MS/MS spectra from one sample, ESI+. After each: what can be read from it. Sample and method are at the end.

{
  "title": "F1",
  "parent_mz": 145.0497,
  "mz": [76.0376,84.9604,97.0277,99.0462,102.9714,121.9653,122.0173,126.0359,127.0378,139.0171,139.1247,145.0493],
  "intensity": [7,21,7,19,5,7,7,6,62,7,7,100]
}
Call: Ion formula C6H9O4+; adduct and structure open. A better scan would help confirm this. RT 0.8 min.

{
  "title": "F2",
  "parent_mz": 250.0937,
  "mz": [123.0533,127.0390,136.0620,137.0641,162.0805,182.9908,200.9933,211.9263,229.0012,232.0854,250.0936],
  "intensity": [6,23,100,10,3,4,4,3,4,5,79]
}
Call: C10H12N5O3+; most likely C10H11N5O3 as [M+H]+. No structure assigned. A better scan would help confirm this. RT 1.6 min.
Fragment ions: m/z 127.0390 C6H7O3+; m/z 136.0620 C5H6N5+; m/z 250.0936 precursor
Ranked candidates for C10H11N5O3 [M+H]+: Nc1ncnc2c1ncn2C1OC(CO)C=C1O, p=9%; Nc1ncnc2c1ncn2C1C=C(O)C(CO)O1 (in silico), p=5%; Nc1ncnc2c1ncn2C1OC(CO)C2OC21, p=3%; other, p=83%

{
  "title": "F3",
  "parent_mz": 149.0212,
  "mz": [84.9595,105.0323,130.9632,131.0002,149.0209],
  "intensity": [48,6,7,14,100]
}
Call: Likely inorganic or metal-containing ion. RT 1.9 min.

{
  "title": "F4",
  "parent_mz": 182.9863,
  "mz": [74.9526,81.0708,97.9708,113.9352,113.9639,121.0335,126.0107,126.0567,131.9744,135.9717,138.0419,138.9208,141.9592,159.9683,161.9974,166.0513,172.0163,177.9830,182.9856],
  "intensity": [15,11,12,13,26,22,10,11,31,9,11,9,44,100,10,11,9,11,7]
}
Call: Likely inorganic or metal-containing ion. RT 1.1 min.

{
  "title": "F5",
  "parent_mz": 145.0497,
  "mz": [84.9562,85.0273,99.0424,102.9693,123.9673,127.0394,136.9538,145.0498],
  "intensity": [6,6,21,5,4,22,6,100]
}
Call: Ion formula C6H9O4+; adduct and structure open. A better scan would help confirm this. RT 1.4 min.

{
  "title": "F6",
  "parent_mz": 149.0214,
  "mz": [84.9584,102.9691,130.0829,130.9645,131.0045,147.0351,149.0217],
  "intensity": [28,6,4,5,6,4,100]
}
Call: Likely inorganic or metal-containing ion. RT 1.9 min.

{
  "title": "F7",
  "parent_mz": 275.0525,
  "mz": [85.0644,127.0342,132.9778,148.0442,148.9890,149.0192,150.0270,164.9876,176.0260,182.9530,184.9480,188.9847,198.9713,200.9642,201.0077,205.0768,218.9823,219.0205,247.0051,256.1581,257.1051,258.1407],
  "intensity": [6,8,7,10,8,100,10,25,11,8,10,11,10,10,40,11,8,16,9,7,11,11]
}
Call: Ion formula C12H12NaO6+; adduct and structure open. Another ion of the same compound would help confirm this. Some main peaks are unassigned, so the spectrum may be mixed. RT 1.8 min.

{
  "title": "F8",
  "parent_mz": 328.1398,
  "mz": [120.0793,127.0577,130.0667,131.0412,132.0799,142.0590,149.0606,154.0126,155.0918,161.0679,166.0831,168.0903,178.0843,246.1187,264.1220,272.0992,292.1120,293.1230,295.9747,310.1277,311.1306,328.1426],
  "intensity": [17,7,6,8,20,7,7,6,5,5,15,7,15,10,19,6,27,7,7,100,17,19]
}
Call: C15H22NO7+; most likely C15H21NO7 as [M+H]+. No structure assigned. RT 1.6 min.
Fragment ions: m/z 132.0799 C9H10N+; m/z 149.0606 C9H9O2+; m/z 154.0126 C6H4NO4+; m/z 264.1220 C14H18NO4+; m/z 310.1277 C15H20NO6+; m/z 328.1426 precursor
Ranked candidates for C15H21NO7 [M+H]+: O=CC(NC(Cc1ccccc1)C(=O)O)C(O)C(O)C(O)CO, p=19%; other, p=81%

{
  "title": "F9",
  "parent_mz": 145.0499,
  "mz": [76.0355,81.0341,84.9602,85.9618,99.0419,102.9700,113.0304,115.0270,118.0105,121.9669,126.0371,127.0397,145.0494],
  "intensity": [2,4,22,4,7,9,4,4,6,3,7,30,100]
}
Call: Ion formula C6H9O4+; adduct and structure open. RT 0.8 min.

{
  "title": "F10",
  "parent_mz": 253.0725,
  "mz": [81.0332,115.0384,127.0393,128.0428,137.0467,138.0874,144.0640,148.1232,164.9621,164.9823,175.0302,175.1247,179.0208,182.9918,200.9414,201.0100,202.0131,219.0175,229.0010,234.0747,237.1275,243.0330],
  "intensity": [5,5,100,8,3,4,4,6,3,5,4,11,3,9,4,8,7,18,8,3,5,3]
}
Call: The ion at 127.0393 would be the monomer if this is a proton-bound dimer. Ranked ion formulas (unconfirmed): C12H13O6+ (31% of fragment height). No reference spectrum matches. RT 1.8 min.

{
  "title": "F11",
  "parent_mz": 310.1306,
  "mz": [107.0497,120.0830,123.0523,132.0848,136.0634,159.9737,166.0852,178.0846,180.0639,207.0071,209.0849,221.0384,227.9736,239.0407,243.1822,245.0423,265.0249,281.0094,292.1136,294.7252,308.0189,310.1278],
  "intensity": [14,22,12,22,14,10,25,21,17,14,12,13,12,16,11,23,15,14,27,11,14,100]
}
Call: Ion formula probably C15H20NO6+. A better scan would help confirm this. RT 1.3 min.

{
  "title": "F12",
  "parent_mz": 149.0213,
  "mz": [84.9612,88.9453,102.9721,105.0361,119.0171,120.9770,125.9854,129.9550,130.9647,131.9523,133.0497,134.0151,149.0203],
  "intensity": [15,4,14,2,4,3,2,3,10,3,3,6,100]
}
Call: Likely inorganic or metal-containing ion. A better scan would help confirm this. RT 1.9 min.

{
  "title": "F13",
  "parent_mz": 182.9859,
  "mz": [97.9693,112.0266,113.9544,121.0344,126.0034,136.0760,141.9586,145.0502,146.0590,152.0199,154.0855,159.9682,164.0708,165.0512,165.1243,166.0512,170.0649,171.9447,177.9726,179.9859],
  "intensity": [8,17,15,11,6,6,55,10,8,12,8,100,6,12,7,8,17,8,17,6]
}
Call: Likely inorganic or metal-containing ion. A better scan would help confirm this. RT 1.3 min.

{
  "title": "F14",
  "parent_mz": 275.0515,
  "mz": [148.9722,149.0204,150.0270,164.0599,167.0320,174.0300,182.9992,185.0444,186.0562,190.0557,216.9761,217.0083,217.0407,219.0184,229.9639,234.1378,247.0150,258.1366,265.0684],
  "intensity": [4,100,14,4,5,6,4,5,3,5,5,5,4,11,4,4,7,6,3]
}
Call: Ion formula probably C12H12NaO6+. Another ion of the same compound would help confirm this. RT 1.8 min.
Fragment ions: m/z 149.0204 C6H6NaO3+; m/z 167.0320 C6H8NaO4+; m/z 185.0444 C8H9O5+

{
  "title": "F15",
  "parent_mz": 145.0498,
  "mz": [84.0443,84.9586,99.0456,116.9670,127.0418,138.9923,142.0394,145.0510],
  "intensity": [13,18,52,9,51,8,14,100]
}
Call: Ion formula probably C6H9O4+. A better scan would help confirm this. RT 1.4 min.

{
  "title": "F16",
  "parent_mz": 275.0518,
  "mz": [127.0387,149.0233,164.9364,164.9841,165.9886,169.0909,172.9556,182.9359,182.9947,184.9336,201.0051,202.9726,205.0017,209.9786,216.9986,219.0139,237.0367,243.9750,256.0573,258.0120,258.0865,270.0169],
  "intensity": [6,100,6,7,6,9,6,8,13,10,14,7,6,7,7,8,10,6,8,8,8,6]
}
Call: Ranked ion formulas (unconfirmed): C9H11N2O8+ (42% of fragment height). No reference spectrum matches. RT 1.9 min.

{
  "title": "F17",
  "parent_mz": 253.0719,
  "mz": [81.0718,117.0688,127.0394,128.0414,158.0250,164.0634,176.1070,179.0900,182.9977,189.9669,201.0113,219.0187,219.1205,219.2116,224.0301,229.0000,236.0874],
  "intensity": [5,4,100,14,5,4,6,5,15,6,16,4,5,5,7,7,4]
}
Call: Ion formula C12H13O6+; adduct and structure open. A better scan would help confirm this. RT 1.8 min.
Fragment ions: m/z 127.0394 C6H7O3+

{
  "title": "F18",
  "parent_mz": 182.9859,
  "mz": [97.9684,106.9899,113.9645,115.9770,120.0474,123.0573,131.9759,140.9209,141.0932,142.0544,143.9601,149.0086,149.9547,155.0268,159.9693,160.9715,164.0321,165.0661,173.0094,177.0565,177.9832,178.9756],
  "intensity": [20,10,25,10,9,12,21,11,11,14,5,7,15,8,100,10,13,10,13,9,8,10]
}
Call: Likely inorganic or metal-containing ion. A better scan would help confirm this. RT 1.2 min.

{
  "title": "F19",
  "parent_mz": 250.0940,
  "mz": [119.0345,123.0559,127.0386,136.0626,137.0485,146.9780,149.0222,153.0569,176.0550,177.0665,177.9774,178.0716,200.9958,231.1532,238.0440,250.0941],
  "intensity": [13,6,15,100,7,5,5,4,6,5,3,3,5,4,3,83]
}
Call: C10H12N5O3+; most likely C10H11N5O3 as [M+H]+. No structure assigned. RT 1.6 min.
Fragment ions: m/z 119.0345 C5H3N4+; m/z 123.0559 C6H7N2O+; m/z 127.0386 C6H7O3+; m/z 136.0626 C5H6N5+; m/z 177.0665 C9H9N2O2+; m/z 250.0941 precursor
Ranked candidates for C10H11N5O3 [M+H]+: Nc1ncnc2c1ncn2C1OC(CO)C=C1O, p=10%; Nc1ncnc2c1ncn2C1C=C(O)C(CO)O1 (in silico), p=6%; Nc1ncnc2c1ncn2C1OC(CO)C2OC21, p=3%; other, p=81%

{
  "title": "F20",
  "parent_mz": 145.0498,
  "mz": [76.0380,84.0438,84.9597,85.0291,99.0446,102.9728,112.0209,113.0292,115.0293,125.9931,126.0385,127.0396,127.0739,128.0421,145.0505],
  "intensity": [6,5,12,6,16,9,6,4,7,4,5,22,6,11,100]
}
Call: Ion formula C6H9O4+; adduct and structure open. RT 0.8 min.

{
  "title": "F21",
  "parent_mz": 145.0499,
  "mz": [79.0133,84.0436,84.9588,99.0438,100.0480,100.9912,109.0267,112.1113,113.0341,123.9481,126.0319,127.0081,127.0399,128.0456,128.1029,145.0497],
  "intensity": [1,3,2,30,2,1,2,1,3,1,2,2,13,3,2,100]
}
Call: Ion formula C6H9O4+; adduct and structure open. A better scan would help confirm this. RT 0.8 min.
Fragment ions: m/z 99.0438 C5H7O2+; m/z 127.0399 C6H7O3+; m/z 145.0497 precursor

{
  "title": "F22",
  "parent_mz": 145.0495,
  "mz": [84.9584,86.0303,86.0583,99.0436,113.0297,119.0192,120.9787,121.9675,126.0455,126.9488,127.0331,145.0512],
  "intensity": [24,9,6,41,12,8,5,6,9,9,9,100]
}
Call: Ion formula C6H9O4+; adduct and structure open. RT 1.4 min.

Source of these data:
Organism: Mus musculus
Acquired on: maXis
Treatment: poly I:C, Streptococcus
Material: liver
Title: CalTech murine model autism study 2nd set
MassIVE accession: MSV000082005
